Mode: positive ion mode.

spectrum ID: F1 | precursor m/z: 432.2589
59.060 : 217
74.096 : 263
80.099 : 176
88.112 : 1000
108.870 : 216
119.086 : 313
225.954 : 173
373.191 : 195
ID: Low-mass fragments fit 88.112 C5H14N+, 74.096 C4H12N+, 59.060 C2H7N2+. The spectrum may be mixed. RT 8.2 min. CE 30.

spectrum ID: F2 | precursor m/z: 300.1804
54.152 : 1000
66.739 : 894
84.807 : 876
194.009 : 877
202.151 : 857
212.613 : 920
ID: Ion formula probably C15H26NO5+. Another ion of the same compound would help confirm this. Some main peaks are unassigned, so the spectrum may be mixed. RT 8.2 min. CE 30.

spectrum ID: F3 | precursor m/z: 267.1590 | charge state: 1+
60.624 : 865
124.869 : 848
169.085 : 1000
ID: The ion is C15H23O4+. This scan alone may not settle the call. The spectrum may be mixed. RT 8.3 min. CE 30.

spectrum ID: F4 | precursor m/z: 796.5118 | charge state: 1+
86.992 : 326
102.128 : 349 = C6H16N+
109.101 : 448 = C8H13+
184.074 : 857 = C5H15NO4P+
339.289 : 787 = C21H39O3+
339.727 : 304
623.503 : 1000 = C41H67O4+
ID: Ion formula probably C43H75NO10P+. Class: Glycerophospholipids. RT 8.3 min. CE 30.

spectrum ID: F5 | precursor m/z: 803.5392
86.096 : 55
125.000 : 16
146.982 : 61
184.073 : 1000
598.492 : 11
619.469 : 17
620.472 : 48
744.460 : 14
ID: The ion is C44H78NNaO8P+. What was isolated is the M+1 isotope of that ion. RT 8.3 min. CE 30.

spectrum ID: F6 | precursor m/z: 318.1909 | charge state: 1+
69.070 : 535 = C5H9+
97.064 : 1000 = C6H9O+
99.044 : 885 = C5H7O2+
111.080 : 523 = C7H11O+
113.060 : 668 = C6H9O2+
157.086 : 789 = C8H13O3+
165.094 : 486
ID: Ion formula probably C15H28NO6+. This scan alone may not settle the call. RT 8.3 min. CE 30.

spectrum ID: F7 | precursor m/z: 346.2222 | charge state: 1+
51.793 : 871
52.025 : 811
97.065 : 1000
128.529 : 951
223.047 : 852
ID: Ion formula probably C17H32NO6+. Some main peaks are unassigned, so the spectrum may be mixed. RT 8.3 min. CE 30.

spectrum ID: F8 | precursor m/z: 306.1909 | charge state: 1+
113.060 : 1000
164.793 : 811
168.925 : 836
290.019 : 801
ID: Ion formula probably C14H28NO6+. This scan alone may not settle the call. Some main peaks are unassigned, so the spectrum may be mixed. RT 8.3 min. CE 30.

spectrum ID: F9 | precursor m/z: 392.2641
50.071 : 44
57.070 : 70 = C4H9+
71.086 : 144 = C5H11+
72.089 : 41
88.112 : 133 = C5H14N+
97.064 : 60 = C6H9O+
99.044 : 49 = C5H7O2+
113.059 : 49 = C6H9O2+
149.023 : 1000 = C8H5O3+
150.026 : 433
167.034 : 146 = C8H7O4+
168.037 : 52
232.806 : 35
ID: Ion formula probably C19H38NO7+. Another ion of the same compound would help confirm this. The spectrum may be mixed. RT 8.3 min. CE 30.

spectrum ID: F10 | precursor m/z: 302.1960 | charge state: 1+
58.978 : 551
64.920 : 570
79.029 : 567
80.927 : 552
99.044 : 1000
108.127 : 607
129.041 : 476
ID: Ion formula probably C15H28NO5+. This scan alone may not settle the call. Some main peaks are unassigned, so the spectrum may be mixed. RT 8.3 min. CE 30.

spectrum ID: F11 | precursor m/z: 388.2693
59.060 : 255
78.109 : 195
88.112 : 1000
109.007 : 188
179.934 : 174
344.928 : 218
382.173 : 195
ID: Ion formula probably C20H38NO6+. Some main peaks are unassigned, so the spectrum may be mixed. The spectrum may be mixed. RT 8.3 min. CE 30.

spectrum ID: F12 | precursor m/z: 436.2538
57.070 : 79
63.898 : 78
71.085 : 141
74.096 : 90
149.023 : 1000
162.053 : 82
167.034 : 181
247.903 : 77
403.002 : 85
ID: Low-mass fragments fit 74.096 C4H12N+, 71.085 C5H11+, 57.070 C4H9+. The spectrum may be mixed. RT 8.3 min. CE 30.

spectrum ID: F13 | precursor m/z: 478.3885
59.060 : 157
67.098 : 101
74.019 : 81
88.112 : 1000 = C5H14N+
113.060 : 96 = C6H9O2+
164.190 : 93
210.110 : 103
ID: Ion formula probably C29H52NO4+. This scan alone may not settle the call. The spectrum may be mixed. RT 8.3 min. CE 30.

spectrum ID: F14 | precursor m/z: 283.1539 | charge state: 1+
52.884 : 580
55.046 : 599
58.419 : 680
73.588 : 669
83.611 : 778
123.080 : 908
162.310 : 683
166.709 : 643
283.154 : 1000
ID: The ion is C15H23O5+. This scan alone may not settle the call. Some main peaks are unassigned, so the spectrum may be mixed. The spectrum may be mixed. RT 8.3 min. CE 30.

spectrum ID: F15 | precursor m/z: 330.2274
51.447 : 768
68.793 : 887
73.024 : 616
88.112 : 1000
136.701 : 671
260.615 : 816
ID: The ion is C17H32NO5+. This scan alone may not settle the call. Some main peaks are unassigned, so the spectrum may be mixed. The spectrum may be mixed. RT 8.3 min. CE 30.

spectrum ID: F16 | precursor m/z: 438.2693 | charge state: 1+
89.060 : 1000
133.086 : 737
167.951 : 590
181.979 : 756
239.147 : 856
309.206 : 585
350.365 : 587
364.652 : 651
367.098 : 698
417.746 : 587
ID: Ion formula probably C20H40NO9+. This spectrum alone may not be enough to confirm it. Some main peaks are unassigned, so the spectrum may be mixed. The spectrum may be mixed. RT 8.3 min. CE 30.

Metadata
Organism or sample type: Caenorhabditis elegans
Acquired on: Thermo Orbitrap ID-X Tribrid
Method: positive mode lipidomics, C18
Genotype: osm-8(dr170) mutant
Medium: NGM plates with OP50, 51 mM NaCl
Material: whole worms (day 1 adults)
Time: day 1 adult
Sample: sample source: C.Elegans tissue
Dataset: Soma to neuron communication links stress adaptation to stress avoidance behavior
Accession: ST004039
